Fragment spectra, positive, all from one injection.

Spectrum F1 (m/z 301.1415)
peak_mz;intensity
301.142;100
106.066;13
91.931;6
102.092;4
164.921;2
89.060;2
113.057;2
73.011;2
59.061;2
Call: By mass alone: 106.066 C7H8N+, 89.060 C4H9O2+, 59.061 C2H7N2+. Commonly read as 89.060 (polyethylene glycol unit), though other structures fit. RT 321 s.

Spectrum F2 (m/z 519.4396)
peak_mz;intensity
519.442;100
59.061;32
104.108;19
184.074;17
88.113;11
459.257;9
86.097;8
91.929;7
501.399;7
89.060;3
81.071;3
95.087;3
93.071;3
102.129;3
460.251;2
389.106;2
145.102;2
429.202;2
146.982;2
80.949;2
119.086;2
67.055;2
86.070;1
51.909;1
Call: By mass alone: 119.086 C9H11+, 104.108 C5H14NO+, 102.129 C6H16N+, 95.087 C7H11+, 93.071 C7H9+, 89.060 C4H9O2+, 88.113 C5H14N+, 86.097 C5H12N+, 81.071 C6H9+, 67.055 C5H7+, 59.061 C2H7N2+. Commonly read as 104.108 (choline), though other structures fit. RT 321 s.

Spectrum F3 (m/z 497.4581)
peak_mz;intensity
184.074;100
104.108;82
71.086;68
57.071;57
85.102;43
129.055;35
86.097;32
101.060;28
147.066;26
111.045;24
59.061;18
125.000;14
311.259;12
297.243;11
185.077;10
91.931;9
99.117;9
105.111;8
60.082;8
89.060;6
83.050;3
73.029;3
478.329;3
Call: By mass alone: 104.108 C5H14NO+, 99.117 C7H15+, 89.060 C4H9O2+, 86.097 C5H12N+, 85.102 C6H13+, 71.086 C5H11+, 60.082 C3H10N+, 59.061 C2H7N2+, 57.071 C4H9+. Commonly read as 104.108 (choline), though other structures fit. RT 322 s.

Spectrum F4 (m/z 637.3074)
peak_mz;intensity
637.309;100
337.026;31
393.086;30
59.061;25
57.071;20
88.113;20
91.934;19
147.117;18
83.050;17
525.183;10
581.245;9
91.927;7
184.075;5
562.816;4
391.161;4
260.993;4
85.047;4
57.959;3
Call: Best ion formula, uncertain: C33H51O8P2+. RT 324 s.
Assigned peaks: 637.309: C33H51O8P2+ (precursor); 581.245: C29H43O8P2+; 525.183: C25H35O8P2+; 393.086: C15H23O8P2+; 391.161: C21H29O3P2+; 260.993: C5H11O8P2+; 147.117: C11H15+; 83.050: C5H7O+; 57.071: C4H9+
Structure candidates for C33H50O8P2 [M+H]+, most likely first: CC(C)(C)c1ccc(OP2(=O)OCC3(CO2)COP(=O)(Oc2ccc(C(C)(C)C)cc2C(C)(C)C)OC3)c(C(C)(C)C)c1 (43%); none of these (57%)

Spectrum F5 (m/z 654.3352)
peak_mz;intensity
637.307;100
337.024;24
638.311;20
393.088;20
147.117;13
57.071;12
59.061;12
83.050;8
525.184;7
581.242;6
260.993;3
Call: [M+NH4]+ of C33H50O8P2; best candidate, uncertain: CC(C)(C)c1ccc(OP2(=O)OCC3(CO2)COP(=O)(Oc2ccc(C(C)(C)C)cc2C(C)(C)C)OC3)c(C(C)(C)C)c1. RT 325 s.
Assigned peaks: 637.307: C33H51O8P2+; 525.184: C25H35O8P2+; 393.088: C15H23O8P2+; 147.117: C11H15+; 83.050: C5H7O+; 57.071: C4H9+
Structure candidates for C33H50O8P2 [M+NH4]+, most likely first: CC(C)(C)c1ccc(OP2(=O)OCC3(CO2)COP(=O)(Oc2ccc(C(C)(C)C)cc2C(C)(C)C)OC3)c(C(C)(C)C)c1 (62%); none of these (38%)

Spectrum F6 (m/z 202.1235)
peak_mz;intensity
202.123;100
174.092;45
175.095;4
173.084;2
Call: [M+H]+ of C13H15NO; best candidate, uncertain: 6-ethoxy-2,4-dimethylquinoline, CCOc1ccc2nc(C)cc(C)c2c1. RT 325 s.
Assigned peaks: 202.123: C13H16NO+ (precursor); 174.092: C11H12NO+
Structure candidates for C13H15NO [M+H]+, most likely first: 6-ethoxy-2,4-dimethylquinoline, CCOc1ccc2nc(C)cc(C)c2c1 (67%); none of these (33%)

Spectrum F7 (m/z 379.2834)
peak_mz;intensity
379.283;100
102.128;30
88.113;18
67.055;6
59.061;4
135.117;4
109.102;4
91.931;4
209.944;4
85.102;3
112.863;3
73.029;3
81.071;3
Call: Best ion formula, uncertain: C23H39O4+. May be an in-source fragment. RT 326 s.

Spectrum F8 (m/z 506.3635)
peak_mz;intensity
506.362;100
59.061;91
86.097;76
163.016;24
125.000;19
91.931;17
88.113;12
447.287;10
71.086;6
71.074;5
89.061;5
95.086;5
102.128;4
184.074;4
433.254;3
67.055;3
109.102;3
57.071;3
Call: Best ion formula, uncertain: C26H53NO6P+. Likely class: Glycerophospholipids. A better scan would help confirm this. RT 328 s.
Assigned peaks: 506.362: C26H53NO6P+ (precursor); 447.287: C23H44O6P+; 163.016: C5H8O4P+; 125.000: C2H6O4P+; 102.128: C6H16N+; 95.086: C7H11+; 88.113: C5H14N+; 86.097: C5H12N+; 71.086: C5H11+

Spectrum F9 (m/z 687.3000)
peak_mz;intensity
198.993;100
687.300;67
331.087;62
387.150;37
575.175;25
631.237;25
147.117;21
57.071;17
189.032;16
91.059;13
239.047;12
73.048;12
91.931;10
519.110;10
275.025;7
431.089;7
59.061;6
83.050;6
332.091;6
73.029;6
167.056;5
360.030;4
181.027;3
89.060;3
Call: Precursor loses C4H8 to 631.237. By mass alone: 73.029 C3H5O2+, 59.061 C2H7N2+, 57.071 C4H9+. RT 328 s.

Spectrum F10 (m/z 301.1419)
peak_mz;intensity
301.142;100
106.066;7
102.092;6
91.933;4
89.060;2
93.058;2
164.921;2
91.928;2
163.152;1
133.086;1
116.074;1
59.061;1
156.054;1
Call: By mass alone: 106.066 C7H8N+, 89.060 C4H9O2+, 59.061 C2H7N2+. Commonly read as 89.060 (polyethylene glycol unit), though other structures fit. RT 330 s.

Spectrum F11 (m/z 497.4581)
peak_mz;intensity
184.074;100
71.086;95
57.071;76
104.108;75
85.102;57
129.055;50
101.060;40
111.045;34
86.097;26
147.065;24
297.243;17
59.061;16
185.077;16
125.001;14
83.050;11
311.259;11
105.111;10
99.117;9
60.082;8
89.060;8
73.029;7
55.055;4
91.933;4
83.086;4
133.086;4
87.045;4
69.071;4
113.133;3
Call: By mass alone: 104.108 C5H14NO+, 99.117 C7H15+, 89.060 C4H9O2+, 86.097 C5H12N+, 85.102 C6H13+, 73.029 C3H5O2+, 71.086 C5H11+, 60.082 C3H10N+, 59.061 C2H7N2+, 57.071 C4H9+. Commonly read as 104.108 (choline), though other structures fit. RT 331 s.

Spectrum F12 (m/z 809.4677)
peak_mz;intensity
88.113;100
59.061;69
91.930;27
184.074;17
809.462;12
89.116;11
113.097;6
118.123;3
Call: By mass alone: 88.113 C5H14N+, 59.061 C2H7N2+. RT 332 s.

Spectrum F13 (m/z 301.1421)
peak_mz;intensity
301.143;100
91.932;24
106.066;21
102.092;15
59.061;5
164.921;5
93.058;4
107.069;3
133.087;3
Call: By mass alone: 106.066 C7H8N+, 59.061 C2H7N2+. RT 339 s.

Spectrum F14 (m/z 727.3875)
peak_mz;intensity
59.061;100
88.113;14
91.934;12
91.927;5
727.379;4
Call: By mass alone: 88.113 C5H14N+, 59.061 C2H7N2+. RT 340 s.

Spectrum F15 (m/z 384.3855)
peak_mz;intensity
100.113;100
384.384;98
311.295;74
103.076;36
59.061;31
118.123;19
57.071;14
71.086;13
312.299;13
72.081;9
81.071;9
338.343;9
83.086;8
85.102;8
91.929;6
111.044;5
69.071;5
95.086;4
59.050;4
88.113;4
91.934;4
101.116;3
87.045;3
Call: [M+H]+ of C24H49NO2; a weak lead is Diethylaminoethyl stearate, CCCCCCCCCCCCCCCCCC(=O)OCCN(CC)CC or something close to it. Likely class: Fatty Acyls. RT 342 s.
Assigned peaks: 384.384: C24H50NO2+ (precursor); 338.343: C22H44NO+; 311.295: C20H39O2+; 118.123: C6H16NO+; 103.076: C5H11O2+; 100.113: C6H14N+; 95.086: C7H11+; 88.113: C5H14N+; 85.102: C6H13+; 83.086: C6H11+; 81.071: C6H9+; 72.081: C4H10N+; 71.086: C5H11+; 69.071: C5H9+; 59.050: C3H7O+; 57.071: C4H9+
Structure candidates for C24H49NO2 [M+H]+, most likely first: Diethylaminoethyl stearate, CCCCCCCCCCCCCCCCCC(=O)OCCN(CC)CC (59%); none of these (41%)

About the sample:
Organism: Homo sapiens
Instrument: Q-Exactive
Preparation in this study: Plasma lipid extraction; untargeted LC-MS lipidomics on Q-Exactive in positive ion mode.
Material: plasma
Clinical group: normal control
Method: positive mode LC-MS, Q-Exactive
Title: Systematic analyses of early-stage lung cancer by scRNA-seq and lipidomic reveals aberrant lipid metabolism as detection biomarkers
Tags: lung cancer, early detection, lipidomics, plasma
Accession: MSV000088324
